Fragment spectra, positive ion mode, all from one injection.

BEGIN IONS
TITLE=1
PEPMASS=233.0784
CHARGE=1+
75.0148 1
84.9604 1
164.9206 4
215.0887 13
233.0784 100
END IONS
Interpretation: The ion is C11H14NaO4+. This ion alone may not settle the call. Eluted at 339 s.

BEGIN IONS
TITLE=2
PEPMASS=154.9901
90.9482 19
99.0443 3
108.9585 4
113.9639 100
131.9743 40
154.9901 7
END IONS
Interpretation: Likely inorganic or metal-containing ion. Estimated probability 0.80. Eluted at 339 s.

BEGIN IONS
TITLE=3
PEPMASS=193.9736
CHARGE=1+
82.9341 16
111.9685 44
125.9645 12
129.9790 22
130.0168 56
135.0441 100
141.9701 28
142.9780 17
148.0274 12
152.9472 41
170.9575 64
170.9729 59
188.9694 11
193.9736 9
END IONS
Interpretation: Likely inorganic or metal-containing ion. A better scan would help confirm this. Estimated probability 0.78. Eluted at 344 s.

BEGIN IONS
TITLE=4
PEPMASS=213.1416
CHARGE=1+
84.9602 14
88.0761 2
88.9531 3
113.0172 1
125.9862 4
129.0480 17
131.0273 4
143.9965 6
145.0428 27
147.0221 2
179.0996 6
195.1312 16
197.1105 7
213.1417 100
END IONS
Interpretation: Mass differences fit H2O to 195.1312. Eluted at 345 s.

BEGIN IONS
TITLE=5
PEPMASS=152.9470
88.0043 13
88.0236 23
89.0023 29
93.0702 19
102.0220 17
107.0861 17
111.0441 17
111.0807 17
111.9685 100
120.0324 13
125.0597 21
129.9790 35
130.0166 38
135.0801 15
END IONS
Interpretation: Unknown. Eluted at 348 s.

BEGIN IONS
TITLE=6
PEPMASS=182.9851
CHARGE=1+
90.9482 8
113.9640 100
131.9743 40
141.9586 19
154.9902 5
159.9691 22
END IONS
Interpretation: Likely inorganic or metal-containing ion. Estimated probability 0.80. Eluted at 363 s.

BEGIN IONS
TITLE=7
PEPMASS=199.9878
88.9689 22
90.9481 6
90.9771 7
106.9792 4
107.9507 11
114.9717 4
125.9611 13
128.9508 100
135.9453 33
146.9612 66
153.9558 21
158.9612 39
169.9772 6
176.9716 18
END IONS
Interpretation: Likely inorganic or metal-containing ion. Estimated probability 0.80. Eluted at 364 s.

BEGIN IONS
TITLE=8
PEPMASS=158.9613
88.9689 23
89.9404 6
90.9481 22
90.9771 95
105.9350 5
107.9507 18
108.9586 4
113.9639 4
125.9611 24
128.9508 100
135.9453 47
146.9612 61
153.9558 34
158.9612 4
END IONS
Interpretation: Likely inorganic or metal-containing ion. Estimated probability 0.80. Eluted at 365 s.

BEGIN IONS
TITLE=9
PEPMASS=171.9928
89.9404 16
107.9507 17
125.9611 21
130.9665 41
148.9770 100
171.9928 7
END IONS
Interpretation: Likely inorganic or metal-containing ion. Estimated probability 0.80. Eluted at 367 s.

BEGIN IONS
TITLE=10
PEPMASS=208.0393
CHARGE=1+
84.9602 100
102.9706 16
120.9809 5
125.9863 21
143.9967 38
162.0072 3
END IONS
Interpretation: Probably not a sample metabolite as such: calcium adduct ion, CaC7H10N3O2+. Estimated probability 0.80. Eluted at 376 s.

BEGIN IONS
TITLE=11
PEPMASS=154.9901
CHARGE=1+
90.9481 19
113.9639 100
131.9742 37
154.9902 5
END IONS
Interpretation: Probably not a sample metabolite as such: iron adduct ion, FeC4H7N2O+. Estimated probability 0.92. Eluted at 383 s.

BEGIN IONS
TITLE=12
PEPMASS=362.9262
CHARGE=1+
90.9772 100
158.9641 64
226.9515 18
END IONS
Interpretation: Probably not a sample metabolite as such: salt cluster ion, C5H5O10Na6+. Estimated probability 0.94. Eluted at 393 s.

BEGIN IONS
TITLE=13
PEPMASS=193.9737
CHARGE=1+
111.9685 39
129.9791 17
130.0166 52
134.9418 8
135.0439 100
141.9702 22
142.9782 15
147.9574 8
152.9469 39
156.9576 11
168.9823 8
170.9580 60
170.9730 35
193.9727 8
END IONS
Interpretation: Likely inorganic or metal-containing ion. A better scan would help confirm this. Estimated probability 0.78. Eluted at 397 s.

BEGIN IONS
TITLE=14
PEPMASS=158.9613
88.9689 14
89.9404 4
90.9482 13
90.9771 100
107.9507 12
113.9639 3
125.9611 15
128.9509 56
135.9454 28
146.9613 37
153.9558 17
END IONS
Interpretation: Likely inorganic or metal-containing ion. Estimated probability 0.80. Eluted at 413 s.

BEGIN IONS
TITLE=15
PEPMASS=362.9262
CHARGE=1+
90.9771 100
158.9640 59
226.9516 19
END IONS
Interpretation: Likely inorganic or metal-containing ion. Estimated probability 0.80. Eluted at 413 s.

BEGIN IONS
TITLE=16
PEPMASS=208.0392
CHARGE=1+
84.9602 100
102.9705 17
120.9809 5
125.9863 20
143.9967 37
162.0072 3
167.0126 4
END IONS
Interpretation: Probably not a sample metabolite as such: calcium adduct ion, CaC7H10N3O2+. Estimated probability 0.80. Eluted at 418 s.

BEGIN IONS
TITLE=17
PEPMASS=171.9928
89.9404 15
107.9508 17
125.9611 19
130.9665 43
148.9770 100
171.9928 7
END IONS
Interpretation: Likely inorganic or metal-containing ion. Estimated probability 0.80. Eluted at 420 s.

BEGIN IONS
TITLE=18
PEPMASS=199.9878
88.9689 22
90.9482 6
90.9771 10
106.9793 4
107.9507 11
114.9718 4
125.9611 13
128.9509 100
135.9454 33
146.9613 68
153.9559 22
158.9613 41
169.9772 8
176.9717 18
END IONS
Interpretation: Likely inorganic or metal-containing ion. Estimated probability 0.80. Eluted at 423 s.

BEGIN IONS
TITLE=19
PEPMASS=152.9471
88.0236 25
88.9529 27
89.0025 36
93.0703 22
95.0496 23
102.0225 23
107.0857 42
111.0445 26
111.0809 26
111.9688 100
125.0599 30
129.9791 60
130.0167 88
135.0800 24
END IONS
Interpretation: No annotation. Eluted at 424 s.

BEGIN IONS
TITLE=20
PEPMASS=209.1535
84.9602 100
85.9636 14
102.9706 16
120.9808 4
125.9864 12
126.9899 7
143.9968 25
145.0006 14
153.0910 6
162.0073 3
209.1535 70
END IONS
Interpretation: Ion formula probably C13H21O2+. The call may need more than this one scan. Some main peaks are unassigned, so the spectrum may be mixed. Eluted at 425 s.

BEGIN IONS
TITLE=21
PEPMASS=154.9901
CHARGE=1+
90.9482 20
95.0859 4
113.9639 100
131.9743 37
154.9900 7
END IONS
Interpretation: Probably not a sample metabolite as such: iron adduct ion, FeC4H7N2O+. Estimated probability 0.92. Eluted at 436 s.

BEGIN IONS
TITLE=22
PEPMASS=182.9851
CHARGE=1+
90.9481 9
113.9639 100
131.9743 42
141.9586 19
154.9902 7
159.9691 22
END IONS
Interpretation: Likely inorganic or metal-containing ion. Estimated probability 0.80. Eluted at 439 s.

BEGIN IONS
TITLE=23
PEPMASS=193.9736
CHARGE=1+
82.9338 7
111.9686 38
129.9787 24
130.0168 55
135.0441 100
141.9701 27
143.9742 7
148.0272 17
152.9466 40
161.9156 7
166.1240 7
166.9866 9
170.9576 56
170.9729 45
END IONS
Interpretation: Likely inorganic or metal-containing ion. A better scan would help confirm this. Estimated probability 0.78. Eluted at 446 s.

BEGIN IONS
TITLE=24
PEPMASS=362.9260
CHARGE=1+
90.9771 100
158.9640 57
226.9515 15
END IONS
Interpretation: Probably not a sample metabolite as such: salt cluster ion, C5H5O10Na6+. Estimated probability 0.94. Eluted at 451 s.

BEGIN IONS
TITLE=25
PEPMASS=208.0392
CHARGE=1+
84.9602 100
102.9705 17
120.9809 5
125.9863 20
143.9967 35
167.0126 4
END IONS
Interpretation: Probably not a sample metabolite as such: calcium adduct ion, CaC7H10N3O2+. Estimated probability 0.80. Eluted at 456 s.

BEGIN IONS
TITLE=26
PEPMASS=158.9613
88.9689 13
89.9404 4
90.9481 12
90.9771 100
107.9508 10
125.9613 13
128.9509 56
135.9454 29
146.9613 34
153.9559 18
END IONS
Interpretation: Likely inorganic or metal-containing ion. Estimated probability 0.80. Eluted at 458 s.

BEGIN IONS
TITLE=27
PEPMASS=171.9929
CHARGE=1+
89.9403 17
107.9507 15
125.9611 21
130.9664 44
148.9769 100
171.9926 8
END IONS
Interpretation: Likely inorganic or metal-containing ion. Estimated probability 0.80. Eluted at 476 s.

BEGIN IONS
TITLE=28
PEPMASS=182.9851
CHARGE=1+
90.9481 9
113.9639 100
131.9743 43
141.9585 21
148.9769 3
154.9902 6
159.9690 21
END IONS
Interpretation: Likely inorganic or metal-containing ion. Estimated probability 0.80. Eluted at 477 s.

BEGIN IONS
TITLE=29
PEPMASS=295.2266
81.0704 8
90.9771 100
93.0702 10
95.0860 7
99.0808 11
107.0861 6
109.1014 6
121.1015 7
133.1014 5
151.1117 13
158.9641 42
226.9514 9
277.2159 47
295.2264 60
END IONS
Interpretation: Likely formula C18H30O3 ([M+H]+, ion C18H31O3+). Some main peaks are unassigned, so the spectrum may be mixed. Eluted at 480 s.

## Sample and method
Instrument: Q Exactive
Run details: material: standard 7-hydroxy-L-NGG; run type: standard; method: Q Exactive, positive mode, top5 DDA
Title: Pseudonitzschia Cell Extracts 191228
Keywords: Pseudo-Nitzschia, Metabolomics, GNPS
